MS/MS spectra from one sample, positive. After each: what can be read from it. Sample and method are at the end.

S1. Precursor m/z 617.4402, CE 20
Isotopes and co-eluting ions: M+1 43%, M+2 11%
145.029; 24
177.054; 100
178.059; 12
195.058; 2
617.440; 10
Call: [M+H]+ of C37H60O7; a weak lead is COc1cc(C=CC(=O)OCC2COC(=O)CCCCCCCCCCCCCCCCCCCCCCCO2)ccc1O or something close to it. Observed at 195 s.
Ranked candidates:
- COc1cc(C=CC(=O)OCC2COC(=O)CCCCCCCCCCCCCCCCCCCCCCCO2)ccc1O as [M+H]+ (0.32)
- COc1cc(C=CC(=O)OCCCCCCCCCCCCCCCCCCCCCCCC(=O)OCC(O)CO)ccc1O as [M+H-H2O]+ (0.09)
- something else (0.59)
Peak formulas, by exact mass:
- m/z 145.029 C9H5O2+
- m/z 177.054 C10H9O3+
- m/z 617.440 C37H61O7+ (precursor)

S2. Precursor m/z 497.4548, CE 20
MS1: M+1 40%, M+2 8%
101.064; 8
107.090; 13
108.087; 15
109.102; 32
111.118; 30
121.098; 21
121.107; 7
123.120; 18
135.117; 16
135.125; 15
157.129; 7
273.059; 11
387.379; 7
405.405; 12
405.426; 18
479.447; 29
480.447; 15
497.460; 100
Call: Best ion formula, uncertain: C31H61O4+. Observed at 212 s.

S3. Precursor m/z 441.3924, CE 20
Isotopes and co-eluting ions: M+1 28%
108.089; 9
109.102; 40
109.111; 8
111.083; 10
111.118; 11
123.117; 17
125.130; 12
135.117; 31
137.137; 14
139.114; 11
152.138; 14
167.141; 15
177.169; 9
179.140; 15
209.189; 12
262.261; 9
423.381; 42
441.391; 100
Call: Best ion formula, uncertain: C27H53O4+. Observed at 169 s.

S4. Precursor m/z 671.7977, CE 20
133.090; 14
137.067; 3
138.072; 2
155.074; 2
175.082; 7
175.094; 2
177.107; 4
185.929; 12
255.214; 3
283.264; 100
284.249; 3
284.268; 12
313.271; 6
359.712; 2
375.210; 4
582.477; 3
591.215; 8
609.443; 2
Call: Likely multiply charged ion. Another ion of the same compound would help confirm this. The spectrum may be mixed. Observed at 217 s.

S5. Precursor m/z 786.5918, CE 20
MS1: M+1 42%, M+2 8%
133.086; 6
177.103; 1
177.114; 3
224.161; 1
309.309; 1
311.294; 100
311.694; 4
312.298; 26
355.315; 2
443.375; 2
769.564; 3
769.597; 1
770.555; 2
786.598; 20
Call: [M+NH4]+ of C40H80O13; a weak lead is CCCCCCCCCCCCCCCCCC(=O)OCCOCCOCCOCCOCCOCCOCCOCCOCCOCCOCCO or something close to it. Observed at 165 s.
Ranked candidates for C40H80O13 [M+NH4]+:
- CCCCCCCCCCCCCCCCCC(=O)OCCOCCOCCOCCOCCOCCOCCOCCOCCOCCOCCO (0.66)
- something else (0.34)
Peak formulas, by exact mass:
- m/z 133.086 C6H13O3+
- m/z 311.294 C20H39O2+
- m/z 786.598 C40H84NO13+ (precursor)

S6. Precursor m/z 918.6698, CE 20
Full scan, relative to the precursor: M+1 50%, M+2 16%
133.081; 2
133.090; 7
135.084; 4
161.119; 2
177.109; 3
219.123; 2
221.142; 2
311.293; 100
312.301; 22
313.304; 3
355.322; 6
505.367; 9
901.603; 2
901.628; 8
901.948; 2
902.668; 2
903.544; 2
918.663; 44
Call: [M+NH4]+ of C46H92O16; a weak lead is CCCCCCCCCCCCCCCCCC(=O)OCCOCCOCCOCCOCCOCCOCCOCCOCCOCCOCCOCCOCCOCCO or something close to it. Observed at 160 s.
Ranked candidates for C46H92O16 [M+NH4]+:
- CCCCCCCCCCCCCCCCCC(=O)OCCOCCOCCOCCOCCOCCOCCOCCOCCOCCOCCOCCOCCOCCO (0.52)
- something else (0.48)
Peak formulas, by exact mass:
- m/z 311.293 C20H39O2+
- m/z 355.322 C22H43O3+
- m/z 918.663 C46H96NO16+ (precursor)

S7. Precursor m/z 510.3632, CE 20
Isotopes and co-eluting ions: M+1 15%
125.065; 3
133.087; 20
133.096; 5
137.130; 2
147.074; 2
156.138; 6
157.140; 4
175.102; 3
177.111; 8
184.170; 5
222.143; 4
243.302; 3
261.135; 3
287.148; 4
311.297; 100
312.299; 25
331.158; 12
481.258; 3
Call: Likely multiply charged ion. Another ion of the same compound would help confirm this. Observed at 157 s.

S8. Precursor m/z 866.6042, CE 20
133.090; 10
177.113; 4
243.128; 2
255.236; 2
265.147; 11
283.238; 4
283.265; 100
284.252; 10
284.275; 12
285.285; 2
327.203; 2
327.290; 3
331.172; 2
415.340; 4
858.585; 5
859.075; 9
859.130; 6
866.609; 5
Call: Likely multiply charged ion. Another ion of the same compound would help confirm this. The spectrum may be mixed. Observed at 225 s.

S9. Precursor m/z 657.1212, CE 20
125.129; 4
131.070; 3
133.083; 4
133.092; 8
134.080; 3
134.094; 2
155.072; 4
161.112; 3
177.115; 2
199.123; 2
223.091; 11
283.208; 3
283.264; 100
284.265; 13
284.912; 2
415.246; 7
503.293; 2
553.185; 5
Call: Likely multiply charged ion. Another ion of the same compound would help confirm this. The spectrum may be mixed. Observed at 219 s.

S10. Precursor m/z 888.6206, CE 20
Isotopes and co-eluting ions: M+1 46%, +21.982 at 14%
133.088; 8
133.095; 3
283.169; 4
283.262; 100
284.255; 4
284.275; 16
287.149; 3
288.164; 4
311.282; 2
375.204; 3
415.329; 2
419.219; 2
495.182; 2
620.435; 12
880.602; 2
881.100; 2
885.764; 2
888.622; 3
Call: Likely multiply charged ion. Another ion of the same compound would help confirm this. Observed at 225 s.

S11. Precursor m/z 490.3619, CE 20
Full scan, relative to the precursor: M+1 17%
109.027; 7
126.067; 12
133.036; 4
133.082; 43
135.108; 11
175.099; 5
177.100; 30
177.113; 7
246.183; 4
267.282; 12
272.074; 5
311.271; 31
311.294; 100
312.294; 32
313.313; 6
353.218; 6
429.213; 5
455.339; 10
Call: Likely multiply charged ion. Another ion of the same compound would help confirm this. Observed at 159 s.

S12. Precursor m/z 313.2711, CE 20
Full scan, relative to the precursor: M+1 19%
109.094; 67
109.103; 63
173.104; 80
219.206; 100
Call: Ion formula C19H37O3+; adduct and structure open. May be an in-source fragment. Much of the strong signal is not assigned to this ion. Observed at 266 s.

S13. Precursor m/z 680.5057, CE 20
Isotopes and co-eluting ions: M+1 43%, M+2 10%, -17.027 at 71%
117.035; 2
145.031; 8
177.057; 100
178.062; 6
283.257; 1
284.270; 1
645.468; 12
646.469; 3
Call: Best ion formula, uncertain: C39H70NO8+. Observed at 221 s.
Peak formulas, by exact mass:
- m/z 177.057 C13H7N+•

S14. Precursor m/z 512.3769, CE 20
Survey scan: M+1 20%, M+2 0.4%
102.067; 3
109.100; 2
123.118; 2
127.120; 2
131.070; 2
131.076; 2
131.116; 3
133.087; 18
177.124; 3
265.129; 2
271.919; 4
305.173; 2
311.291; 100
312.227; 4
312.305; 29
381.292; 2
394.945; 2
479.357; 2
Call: Likely multiply charged ion. Another ion of the same compound would help confirm this. Observed at 158 s.

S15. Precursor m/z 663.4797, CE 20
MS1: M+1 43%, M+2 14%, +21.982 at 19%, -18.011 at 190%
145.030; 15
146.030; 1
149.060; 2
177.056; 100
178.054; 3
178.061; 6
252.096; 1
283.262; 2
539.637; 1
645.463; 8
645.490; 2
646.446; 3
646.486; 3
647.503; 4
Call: Best ion formula, uncertain: C39H67O8+. Another ion of the same compound would help confirm this. Observed at 216 s.

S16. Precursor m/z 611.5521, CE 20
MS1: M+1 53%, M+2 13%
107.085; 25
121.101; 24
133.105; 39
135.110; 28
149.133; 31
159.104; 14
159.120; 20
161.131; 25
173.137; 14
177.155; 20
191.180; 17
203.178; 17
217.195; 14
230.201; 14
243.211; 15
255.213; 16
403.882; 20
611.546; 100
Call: Small ions: 149.133 C11H17+, 121.101 C9H13+, 107.085 C8H11+. Formula: undetermined. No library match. Observed at 284 s.

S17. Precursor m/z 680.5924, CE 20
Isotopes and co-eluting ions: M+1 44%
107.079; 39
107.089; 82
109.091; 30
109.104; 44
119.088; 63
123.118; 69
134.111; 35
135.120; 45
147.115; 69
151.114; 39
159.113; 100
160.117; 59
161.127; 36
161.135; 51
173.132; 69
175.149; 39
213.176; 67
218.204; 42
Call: Formula: undetermined. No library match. Observed at 280 s.

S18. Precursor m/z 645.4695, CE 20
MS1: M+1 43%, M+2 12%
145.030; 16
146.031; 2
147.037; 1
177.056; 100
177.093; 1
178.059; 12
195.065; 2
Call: Best ion formula, uncertain: C39H65O7+. Observed at 213 s.
Peak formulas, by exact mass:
- m/z 177.056 C10H9O3+

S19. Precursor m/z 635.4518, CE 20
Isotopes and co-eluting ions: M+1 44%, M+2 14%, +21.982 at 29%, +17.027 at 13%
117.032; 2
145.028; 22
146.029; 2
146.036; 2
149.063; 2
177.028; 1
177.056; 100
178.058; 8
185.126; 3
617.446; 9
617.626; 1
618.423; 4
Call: [M+H]+ of C37H62O8; a weak lead is COc1cc(C=CC(=O)OCCCCCCCCCCCCCCCCCCCCCCCC(=O)OCC(O)CO)ccc1O or something close to it. Likely class: Cinnamic acids and derivatives. Observed at 198 s.
Ranked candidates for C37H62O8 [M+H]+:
- COc1cc(C=CC(=O)OCCCCCCCCCCCCCCCCCCCCCCCC(=O)OCC(O)CO)ccc1O (0.24)
- COc1cc(C=CC(=O)OCC(O)COC(=O)CCCCCCCCCCCCCCCCCCCCCCCO)ccc1O (in silico) (0.03)
- something else (0.73)
Peak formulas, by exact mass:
- m/z 145.028 C9H5O2+
- m/z 177.056 C10H9O3+

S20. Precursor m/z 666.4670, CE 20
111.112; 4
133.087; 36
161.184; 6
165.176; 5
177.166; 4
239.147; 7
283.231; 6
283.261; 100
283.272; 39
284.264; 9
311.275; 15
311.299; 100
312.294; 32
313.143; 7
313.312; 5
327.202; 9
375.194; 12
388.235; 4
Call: Likely multiply charged ion. Another ion of the same compound would help confirm this. The spectrum may be mixed. Observed at 236 s.

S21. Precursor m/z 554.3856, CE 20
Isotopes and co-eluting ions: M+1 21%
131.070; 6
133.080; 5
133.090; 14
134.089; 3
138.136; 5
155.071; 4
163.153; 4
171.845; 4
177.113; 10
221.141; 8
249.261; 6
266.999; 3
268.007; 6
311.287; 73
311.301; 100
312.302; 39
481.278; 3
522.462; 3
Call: Likely multiply charged ion. Another ion of the same compound would help confirm this. Observed at 155 s.

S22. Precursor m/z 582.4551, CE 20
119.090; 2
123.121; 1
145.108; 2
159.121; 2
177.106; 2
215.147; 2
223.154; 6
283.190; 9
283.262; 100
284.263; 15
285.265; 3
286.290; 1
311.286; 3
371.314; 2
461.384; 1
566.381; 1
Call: [M+NH4]+ of C30H60O9; probably CCCCCCCCCCCCCCCC(=O)OCCOCCOCCOCCOCCOCCOCCO or a near isomer. Likely class: Fatty Acyls. Observed at 148 s.
Ranked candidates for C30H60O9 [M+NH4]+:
- CCCCCCCCCCCCCCCC(=O)OCCOCCOCCOCCOCCOCCOCCO (0.72)
- something else (0.28)
Peak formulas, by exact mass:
- m/z 223.154 C10H23O5+
- m/z 283.190 C16H27O4+
- m/z 283.262 C18H35O2+

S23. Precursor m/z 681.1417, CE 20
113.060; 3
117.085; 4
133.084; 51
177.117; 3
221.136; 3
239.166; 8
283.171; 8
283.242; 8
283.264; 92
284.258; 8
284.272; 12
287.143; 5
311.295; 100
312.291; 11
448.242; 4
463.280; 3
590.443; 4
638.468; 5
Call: Likely multiply charged ion. Another ion of the same compound would help confirm this. The spectrum may be mixed. Observed at 233 s.

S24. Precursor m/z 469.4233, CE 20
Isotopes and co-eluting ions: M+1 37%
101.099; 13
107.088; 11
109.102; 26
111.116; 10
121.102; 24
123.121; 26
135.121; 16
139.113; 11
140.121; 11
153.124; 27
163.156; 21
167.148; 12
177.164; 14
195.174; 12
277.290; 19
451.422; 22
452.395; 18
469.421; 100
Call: Small ions: 163.156 C6H19N4O+, 121.102 C9H13+. Formula: undetermined. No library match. Observed at 191 s.

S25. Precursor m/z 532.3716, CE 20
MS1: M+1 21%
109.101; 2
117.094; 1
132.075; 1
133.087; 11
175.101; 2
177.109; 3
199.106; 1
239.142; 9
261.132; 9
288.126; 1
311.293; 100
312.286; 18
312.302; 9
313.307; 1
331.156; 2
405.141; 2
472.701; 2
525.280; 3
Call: Likely multiply charged ion. Another ion of the same compound would help confirm this. Observed at 156 s.

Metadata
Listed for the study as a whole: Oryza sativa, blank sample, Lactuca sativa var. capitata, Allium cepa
Mass spectrometer: Waters Xevo G2 Q-Tof
This injection: organism: Ananas comosus; tissue: vegetative shoot apex, leaf
Data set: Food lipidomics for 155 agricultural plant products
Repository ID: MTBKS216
